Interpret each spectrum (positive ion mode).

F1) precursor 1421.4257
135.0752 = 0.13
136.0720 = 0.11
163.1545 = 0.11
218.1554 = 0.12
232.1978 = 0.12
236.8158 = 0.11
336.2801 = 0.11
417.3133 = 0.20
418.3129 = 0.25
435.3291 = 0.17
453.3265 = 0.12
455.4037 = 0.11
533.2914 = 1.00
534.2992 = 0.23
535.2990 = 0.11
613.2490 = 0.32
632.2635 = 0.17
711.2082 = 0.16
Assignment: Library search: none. No formula scored well. Small ions: 163.1545 C6H19N4O+. Retention 333 s.

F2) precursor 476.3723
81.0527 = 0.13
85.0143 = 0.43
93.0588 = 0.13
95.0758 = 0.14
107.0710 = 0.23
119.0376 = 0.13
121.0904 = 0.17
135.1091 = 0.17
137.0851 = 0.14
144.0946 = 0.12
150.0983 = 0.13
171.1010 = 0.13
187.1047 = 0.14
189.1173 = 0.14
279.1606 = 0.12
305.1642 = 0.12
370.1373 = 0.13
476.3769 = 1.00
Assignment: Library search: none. No formula scored well. Small ions: 107.0710 C4H11O3+. Retention 390 s.

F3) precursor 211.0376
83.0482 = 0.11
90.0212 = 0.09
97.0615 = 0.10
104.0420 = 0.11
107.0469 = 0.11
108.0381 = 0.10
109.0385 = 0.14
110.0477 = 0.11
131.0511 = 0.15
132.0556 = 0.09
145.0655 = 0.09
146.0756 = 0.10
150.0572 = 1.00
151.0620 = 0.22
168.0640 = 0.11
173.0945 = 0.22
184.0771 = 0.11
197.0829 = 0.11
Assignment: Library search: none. No formula scored well. Small ions: 132.0556 C7H6N3+. Retention 616 s.

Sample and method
Species named by the depositors: Porites
Acquired on: maXis
Sample: method: maXis QTOF
Data set: Coral Interface Metabolomics
Accession: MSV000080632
